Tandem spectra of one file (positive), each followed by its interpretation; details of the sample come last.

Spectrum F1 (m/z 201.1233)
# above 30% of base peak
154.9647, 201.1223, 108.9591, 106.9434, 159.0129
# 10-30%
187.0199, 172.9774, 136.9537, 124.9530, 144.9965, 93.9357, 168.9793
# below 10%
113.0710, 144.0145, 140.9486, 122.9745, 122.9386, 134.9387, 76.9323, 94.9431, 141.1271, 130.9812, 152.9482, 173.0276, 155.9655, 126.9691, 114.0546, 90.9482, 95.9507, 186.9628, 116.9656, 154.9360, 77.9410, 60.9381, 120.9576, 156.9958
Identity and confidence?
Reads as inorganic or metal-containing ion. Estimated probability 0.80. It comes off at 10.6 min.

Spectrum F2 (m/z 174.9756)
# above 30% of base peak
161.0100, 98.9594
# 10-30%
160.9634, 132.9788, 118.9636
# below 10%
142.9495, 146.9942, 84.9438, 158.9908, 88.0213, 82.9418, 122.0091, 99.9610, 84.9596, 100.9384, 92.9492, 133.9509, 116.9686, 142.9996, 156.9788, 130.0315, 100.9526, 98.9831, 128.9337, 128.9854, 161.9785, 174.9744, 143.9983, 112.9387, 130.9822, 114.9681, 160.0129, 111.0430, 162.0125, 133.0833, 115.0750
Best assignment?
Reads as inorganic or metal-containing ion. Estimated probability 0.80. It comes off at 10.6 min.

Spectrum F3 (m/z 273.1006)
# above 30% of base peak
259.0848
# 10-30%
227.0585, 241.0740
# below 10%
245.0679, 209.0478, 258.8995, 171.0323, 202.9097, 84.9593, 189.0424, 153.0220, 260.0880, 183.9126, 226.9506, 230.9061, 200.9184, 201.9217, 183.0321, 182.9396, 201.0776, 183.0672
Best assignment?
Reads as metal adduct ion. Estimated probability 0.50. It comes off at 10.6 min.

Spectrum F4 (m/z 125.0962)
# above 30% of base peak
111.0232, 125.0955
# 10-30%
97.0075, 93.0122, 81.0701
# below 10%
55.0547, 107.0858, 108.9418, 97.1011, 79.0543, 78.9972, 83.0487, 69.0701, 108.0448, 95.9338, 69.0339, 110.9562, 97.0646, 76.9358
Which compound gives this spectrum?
Composition C8H13O+; not identified further. Possibly formed in the source. It comes off at 10.7 min.

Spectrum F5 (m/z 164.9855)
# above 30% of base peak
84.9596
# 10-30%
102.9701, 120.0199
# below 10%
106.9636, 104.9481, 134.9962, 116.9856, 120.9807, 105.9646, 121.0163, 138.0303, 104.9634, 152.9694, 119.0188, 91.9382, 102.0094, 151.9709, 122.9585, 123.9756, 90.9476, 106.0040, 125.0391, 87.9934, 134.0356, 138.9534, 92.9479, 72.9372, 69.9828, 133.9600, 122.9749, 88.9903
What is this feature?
Reads as inorganic or metal-containing ion. Estimated probability 0.80. It comes off at 10.7 min.

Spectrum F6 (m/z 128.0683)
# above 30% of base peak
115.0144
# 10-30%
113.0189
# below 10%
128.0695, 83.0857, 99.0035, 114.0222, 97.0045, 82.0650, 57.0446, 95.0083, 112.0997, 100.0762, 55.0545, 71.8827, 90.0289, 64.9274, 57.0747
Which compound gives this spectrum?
Composition C4H11NNaO2+; not identified further. This ion alone may not settle the call. Much of the strong signal is not assigned to this ion. It comes off at 10.7 min.

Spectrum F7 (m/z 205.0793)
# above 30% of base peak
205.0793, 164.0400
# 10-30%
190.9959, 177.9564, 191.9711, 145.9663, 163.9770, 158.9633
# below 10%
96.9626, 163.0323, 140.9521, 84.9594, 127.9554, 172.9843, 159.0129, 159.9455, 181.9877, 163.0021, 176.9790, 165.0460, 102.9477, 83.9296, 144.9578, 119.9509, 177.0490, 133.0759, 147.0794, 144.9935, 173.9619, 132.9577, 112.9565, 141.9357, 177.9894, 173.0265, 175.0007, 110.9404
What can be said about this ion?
Best ion formula, uncertain: C11H13N2S+. This spectrum alone may not be enough to confirm it. It comes off at 10.7 min.

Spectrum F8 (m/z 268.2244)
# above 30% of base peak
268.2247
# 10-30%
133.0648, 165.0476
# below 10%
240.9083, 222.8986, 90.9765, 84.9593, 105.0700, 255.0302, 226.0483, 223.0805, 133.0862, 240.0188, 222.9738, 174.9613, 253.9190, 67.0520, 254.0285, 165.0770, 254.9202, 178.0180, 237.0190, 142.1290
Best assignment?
Best ion formula, uncertain: C14H31NNaO2+. This ion alone may not settle the call. It comes off at 10.7 min.

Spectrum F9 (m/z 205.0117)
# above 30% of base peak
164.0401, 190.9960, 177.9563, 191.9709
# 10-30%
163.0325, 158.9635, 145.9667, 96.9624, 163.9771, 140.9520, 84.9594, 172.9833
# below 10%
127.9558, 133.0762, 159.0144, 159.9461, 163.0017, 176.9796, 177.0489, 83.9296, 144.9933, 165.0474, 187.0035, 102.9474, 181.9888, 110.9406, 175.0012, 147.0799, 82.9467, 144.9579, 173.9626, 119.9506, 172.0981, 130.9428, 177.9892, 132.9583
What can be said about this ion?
Reads as inorganic or metal-containing ion. Estimated probability 0.80. It comes off at 10.7 min.

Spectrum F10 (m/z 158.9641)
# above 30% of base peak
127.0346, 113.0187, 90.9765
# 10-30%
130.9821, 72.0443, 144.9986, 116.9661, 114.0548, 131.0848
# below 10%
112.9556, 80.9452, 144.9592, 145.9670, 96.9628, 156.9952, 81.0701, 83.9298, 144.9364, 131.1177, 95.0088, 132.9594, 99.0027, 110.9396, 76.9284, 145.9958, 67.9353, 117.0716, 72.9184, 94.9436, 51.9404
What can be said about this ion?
Not annotated. It comes off at 10.7 min.

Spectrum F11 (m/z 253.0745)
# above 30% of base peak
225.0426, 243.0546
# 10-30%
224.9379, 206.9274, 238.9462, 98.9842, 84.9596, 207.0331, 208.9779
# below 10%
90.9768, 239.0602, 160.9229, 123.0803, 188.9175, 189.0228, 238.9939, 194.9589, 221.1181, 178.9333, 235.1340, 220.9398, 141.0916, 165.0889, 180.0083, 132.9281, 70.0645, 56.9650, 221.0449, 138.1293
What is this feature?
Reads as siloxane background ion. Estimated probability 0.95. It comes off at 10.7 min.

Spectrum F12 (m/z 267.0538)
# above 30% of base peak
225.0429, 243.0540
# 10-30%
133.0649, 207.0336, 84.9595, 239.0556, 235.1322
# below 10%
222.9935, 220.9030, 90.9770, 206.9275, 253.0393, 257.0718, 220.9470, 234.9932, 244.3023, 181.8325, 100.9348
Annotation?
Reads as siloxane background ion. Estimated probability 0.95. It comes off at 10.7 min.

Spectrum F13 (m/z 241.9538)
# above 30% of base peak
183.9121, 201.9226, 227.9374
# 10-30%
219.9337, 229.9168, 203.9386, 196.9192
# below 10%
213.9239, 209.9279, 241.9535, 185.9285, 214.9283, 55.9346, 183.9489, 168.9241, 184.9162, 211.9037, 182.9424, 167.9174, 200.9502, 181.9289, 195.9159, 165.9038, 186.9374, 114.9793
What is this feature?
Reads as inorganic or metal-containing ion. Estimated probability 0.80. It comes off at 10.7 min.

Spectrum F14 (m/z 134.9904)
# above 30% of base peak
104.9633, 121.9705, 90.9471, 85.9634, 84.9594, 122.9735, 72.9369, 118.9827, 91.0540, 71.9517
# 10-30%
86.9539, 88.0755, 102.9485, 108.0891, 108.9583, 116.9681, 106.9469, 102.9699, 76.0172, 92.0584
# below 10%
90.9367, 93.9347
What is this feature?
Reads as inorganic or metal-containing ion. Estimated probability 0.80. It comes off at 10.7 min.

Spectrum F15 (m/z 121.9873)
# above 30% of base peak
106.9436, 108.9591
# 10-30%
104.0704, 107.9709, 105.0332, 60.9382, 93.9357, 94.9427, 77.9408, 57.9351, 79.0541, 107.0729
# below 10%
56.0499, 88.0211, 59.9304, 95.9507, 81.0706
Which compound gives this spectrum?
Reads as inorganic or metal-containing ion. Estimated probability 0.80. It comes off at 10.7 min.

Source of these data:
Species: Mus musculus
MS platform: Q Exactive HF
Material: pancreatic islets
Study: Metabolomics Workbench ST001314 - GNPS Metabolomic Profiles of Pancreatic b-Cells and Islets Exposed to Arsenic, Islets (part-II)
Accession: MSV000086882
